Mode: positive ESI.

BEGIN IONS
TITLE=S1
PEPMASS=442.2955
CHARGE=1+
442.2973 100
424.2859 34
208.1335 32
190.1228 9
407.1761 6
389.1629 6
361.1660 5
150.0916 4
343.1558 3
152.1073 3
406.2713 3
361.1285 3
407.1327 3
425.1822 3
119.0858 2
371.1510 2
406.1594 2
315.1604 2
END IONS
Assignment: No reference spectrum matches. Formula: undetermined. By mass alone: 152.1073 C9H14NO+, 150.0916 C9H12NO+, 119.0858 C9H11+. Observed at 304 s.

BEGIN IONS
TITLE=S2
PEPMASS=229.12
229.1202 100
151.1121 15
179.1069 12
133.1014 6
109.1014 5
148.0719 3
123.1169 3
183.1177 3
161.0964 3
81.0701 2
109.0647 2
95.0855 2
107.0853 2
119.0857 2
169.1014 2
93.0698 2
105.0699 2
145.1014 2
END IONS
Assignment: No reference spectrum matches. Formula: undetermined. By mass alone: 151.1121 C10H15O+, 123.1169 C9H15+, 119.0857 C9H11+, 109.1014 C8H13+, 109.0647 C7H9O+, 107.0853 C8H11+, 105.0699 C8H9+, 95.0855 C7H11+, 93.0698 C7H9+, 81.0701 C6H9+. Observed at 434 s.

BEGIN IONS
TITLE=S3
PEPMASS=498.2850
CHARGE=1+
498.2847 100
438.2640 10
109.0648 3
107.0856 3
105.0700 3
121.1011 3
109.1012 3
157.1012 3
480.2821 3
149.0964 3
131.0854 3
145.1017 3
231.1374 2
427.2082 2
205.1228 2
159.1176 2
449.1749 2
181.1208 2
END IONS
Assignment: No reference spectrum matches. Formula: undetermined. By mass alone: 149.0964 C10H13O+, 131.0854 C10H11+, 109.1012 C8H13+, 109.0648 C7H9O+, 107.0856 C8H11+, 105.0700 C8H9+. Observed at 454 s.

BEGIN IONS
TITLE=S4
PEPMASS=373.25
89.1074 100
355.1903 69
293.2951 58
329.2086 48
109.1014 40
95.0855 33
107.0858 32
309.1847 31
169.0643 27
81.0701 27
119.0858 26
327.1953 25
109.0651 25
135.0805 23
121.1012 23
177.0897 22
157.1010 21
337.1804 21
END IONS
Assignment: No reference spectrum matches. Formula: undetermined. By mass alone: 135.0805 C9H11O+, 119.0858 C9H11+, 109.1014 C8H13+, 109.0651 C7H9O+, 107.0858 C8H11+, 95.0855 C7H11+, 89.1074 C4H13N2+, 81.0701 C6H9+. Observed at 499 s.

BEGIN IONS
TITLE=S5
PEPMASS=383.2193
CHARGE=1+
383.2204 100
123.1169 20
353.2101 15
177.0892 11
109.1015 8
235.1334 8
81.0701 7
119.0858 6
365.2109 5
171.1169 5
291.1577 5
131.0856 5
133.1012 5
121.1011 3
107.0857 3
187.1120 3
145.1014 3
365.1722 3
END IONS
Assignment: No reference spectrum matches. Formula: undetermined. By mass alone: 171.1169 C13H15+, 131.0856 C10H11+, 123.1169 C9H15+, 119.0858 C9H11+, 109.1015 C8H13+, 107.0857 C8H11+, 81.0701 C6H9+. Observed at 550 s.

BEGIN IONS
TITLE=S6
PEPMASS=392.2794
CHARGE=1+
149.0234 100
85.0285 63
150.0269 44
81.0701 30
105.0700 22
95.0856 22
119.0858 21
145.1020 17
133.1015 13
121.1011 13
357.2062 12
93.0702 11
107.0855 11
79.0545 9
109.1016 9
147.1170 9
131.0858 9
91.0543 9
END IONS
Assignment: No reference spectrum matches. Formula: undetermined. By mass alone: 147.1170 C11H15+, 131.0858 C10H11+, 119.0858 C9H11+, 109.1016 C8H13+, 107.0855 C8H11+, 105.0700 C8H9+, 95.0856 C7H11+, 93.0702 C7H9+, 91.0543 C7H7+, 85.0285 C4H5O2+, 81.0701 C6H9+, 79.0545 C6H7+. Observed at 563 s.

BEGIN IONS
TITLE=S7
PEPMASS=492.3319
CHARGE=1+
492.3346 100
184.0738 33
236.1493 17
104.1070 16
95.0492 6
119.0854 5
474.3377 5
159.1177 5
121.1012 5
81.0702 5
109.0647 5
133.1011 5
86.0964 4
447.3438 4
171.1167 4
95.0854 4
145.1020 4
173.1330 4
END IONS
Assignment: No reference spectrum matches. Formula: undetermined. By mass alone: 173.1330 C13H17+, 171.1167 C13H15+, 119.0854 C9H11+, 109.0647 C7H9O+, 104.1070 C5H14NO+, 95.0854 C7H11+, 95.0492 C6H7O+, 86.0964 C5H12N+, 81.0702 C6H9+. Observed at 575 s.

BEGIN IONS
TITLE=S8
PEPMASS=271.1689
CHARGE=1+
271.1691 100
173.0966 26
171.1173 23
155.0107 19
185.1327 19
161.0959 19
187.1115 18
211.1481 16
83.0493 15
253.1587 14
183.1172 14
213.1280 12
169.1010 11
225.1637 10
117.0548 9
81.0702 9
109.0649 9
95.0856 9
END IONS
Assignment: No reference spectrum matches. Formula: undetermined. By mass alone: 171.1173 C13H15+, 169.1010 C13H13+, 109.0649 C7H9O+, 95.0856 C7H11+, 83.0493 C5H7O+, 81.0702 C6H9+. Observed at 593 s.

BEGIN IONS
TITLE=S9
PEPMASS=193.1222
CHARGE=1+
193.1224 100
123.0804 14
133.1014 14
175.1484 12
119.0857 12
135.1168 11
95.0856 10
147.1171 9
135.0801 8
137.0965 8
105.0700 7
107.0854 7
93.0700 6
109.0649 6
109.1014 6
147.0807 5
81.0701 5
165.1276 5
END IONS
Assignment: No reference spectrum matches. Formula: undetermined. By mass alone: 165.1276 C11H17O+, 147.1171 C11H15+, 137.0965 C9H13O+, 135.1168 C10H15+, 135.0801 C9H11O+, 123.0804 C8H11O+, 119.0857 C9H11+, 109.1014 C8H13+, 109.0649 C7H9O+, 107.0854 C8H11+, 105.0700 C8H9+, 95.0856 C7H11+, 93.0700 C7H9+, 81.0701 C6H9+. Observed at 598 s.

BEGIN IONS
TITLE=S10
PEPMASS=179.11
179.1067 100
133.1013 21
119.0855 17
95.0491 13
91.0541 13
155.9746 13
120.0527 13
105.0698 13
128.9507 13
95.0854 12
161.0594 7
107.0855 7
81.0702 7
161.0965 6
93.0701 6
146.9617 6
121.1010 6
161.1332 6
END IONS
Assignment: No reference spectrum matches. Formula: undetermined. Observed at 619 s.

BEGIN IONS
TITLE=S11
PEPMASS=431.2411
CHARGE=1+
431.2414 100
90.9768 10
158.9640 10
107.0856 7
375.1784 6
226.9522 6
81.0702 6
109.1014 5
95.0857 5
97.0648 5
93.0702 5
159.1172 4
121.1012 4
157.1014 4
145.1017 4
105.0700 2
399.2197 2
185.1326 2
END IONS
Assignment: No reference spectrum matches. Formula: undetermined. By mass alone: 109.1014 C8H13+, 107.0856 C8H11+, 105.0700 C8H9+, 97.0648 C6H9O+, 95.0857 C7H11+, 93.0702 C7H9+, 81.0702 C6H9+. Observed at 632 s.

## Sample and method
Source given for the study: environmental samples
MS platform: Q Exactive
Run details: material: seawater dissolved organic matter; method: C18 reverse phase, positive ESI, Q Exactive; extract: PPL solid-phase extraction, methanol elution; latitude and longitude as deposited: 34.85 N, 121.52 W
Data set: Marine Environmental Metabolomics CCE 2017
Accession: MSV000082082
